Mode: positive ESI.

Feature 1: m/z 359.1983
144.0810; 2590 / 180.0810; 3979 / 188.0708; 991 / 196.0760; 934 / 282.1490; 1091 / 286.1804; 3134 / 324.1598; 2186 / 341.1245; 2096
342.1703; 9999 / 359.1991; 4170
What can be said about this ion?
Likely formula C20H26N2O4 ([M+H]+, ion C20H27N2O4+). (p = 0.85). Observed at 302 s.
Chance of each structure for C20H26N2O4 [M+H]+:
O=C(O)CCCCCCCC1NC(C(=O)O)Cc2c1[nH]c1ccccc21 (in silico) (17%)
none of these (83%)

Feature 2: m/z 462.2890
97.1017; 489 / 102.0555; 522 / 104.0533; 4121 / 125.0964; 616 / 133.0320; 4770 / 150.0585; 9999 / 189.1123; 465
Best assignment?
Assigned ions: 150.0585 C5H12NO2S+, 133.0320 C5H9O2S+. Ion formula probably C23H44NO6S+. (p = 0.72). Observed at 302 s.

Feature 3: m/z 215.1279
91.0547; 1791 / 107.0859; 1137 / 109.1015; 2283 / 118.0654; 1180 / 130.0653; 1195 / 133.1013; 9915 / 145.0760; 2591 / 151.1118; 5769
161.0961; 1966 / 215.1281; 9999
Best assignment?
Fragments: 151.1118 C10H15O+, 133.1013 C10H13+. A weak lead: FA 11:2;O2, C11H18O4, [M+H]+. (p = 0.60). Observed at 303 s.

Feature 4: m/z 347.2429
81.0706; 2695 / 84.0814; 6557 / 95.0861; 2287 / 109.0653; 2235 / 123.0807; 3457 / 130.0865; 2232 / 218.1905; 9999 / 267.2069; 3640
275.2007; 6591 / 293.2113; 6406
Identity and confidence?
Precursor loses 3 H2O to 293.2113. Low-mass fragments fit 123.0807 C8H11O+, 84.0814 C5H10N+, 81.0706 C6H9+. Observed at 305 s.

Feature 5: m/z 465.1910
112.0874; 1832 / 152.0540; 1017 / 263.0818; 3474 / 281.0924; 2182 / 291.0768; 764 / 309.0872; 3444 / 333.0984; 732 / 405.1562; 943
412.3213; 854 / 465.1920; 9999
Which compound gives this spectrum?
Tentative formulas, best first: C21H30N4O6P+ (score 0.15, explains 87%). Observed at 306 s.

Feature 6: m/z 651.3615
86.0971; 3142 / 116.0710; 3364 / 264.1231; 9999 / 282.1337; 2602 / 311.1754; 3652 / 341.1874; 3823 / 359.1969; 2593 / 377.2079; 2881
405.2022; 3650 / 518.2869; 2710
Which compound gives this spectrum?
Fragment formulas: 341.1874 C20H25N2O3+, 311.1754 C19H23N2O2+, 264.1231 C14H18NO4+. Likely formula C32H50N4O10 ([M+H]+, ion C32H51N4O10+). Class: Carboxylic acids and derivatives. (p = 0.88). Observed at 307 s.

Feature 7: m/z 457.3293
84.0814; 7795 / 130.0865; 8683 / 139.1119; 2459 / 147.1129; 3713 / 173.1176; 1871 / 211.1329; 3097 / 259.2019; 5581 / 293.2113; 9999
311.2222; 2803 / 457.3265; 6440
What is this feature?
Ion formula probably C24H45N2O6+. This scan alone may not settle the call. (p = 0.78). Observed at 308 s.

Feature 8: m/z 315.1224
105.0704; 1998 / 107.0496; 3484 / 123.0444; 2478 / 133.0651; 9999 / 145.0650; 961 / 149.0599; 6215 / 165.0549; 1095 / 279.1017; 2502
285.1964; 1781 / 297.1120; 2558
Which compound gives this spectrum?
Main product ions: 297.1120 C18H17O4+, 149.0599 C9H9O2+, 133.0651 C9H9O+, 107.0496 C7H7O+. Tentatively 6-Hydroxyenterolactone, O=C1OCC(Cc2cccc(O)c2)C1Cc1cc(O)ccc1O or a related isomer (C18H18O5, [M+H]+). Class: Furanoid lignans. (p = 0.52). Observed at 309 s.
Chance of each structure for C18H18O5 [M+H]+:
5-Hydroxyenterolactone, O=C1OCC(Cc2cccc(O)c2)C1Cc1cc(O)cc(O)c1 (26%)
4'-Hydroxyenterolactone, O=C1OCC(Cc2ccc(O)c(O)c2)C1Cc1cccc(O)c1 (10%)
4-Hydroxyenterolactone, O=C1OCC(Cc2cccc(O)c2)C1Cc1ccc(O)c(O)c1 (8%)
6'-Hydroxyenterolactone, O=C1OCC(Cc2cc(O)ccc2O)C1Cc1cccc(O)c1 (4%)
6-Hydroxyenterolactone, O=C1OCC(Cc2cccc(O)c2)C1Cc1cc(O)ccc1O (4%)
none of these (48%)

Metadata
Organism: Mus musculus
Mass spectrometer: Q Exactive
Study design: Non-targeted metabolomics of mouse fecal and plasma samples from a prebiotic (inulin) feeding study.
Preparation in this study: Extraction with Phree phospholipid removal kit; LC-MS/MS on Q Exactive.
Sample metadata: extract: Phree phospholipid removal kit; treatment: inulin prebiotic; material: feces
Title: Plasma and Fecal Samples
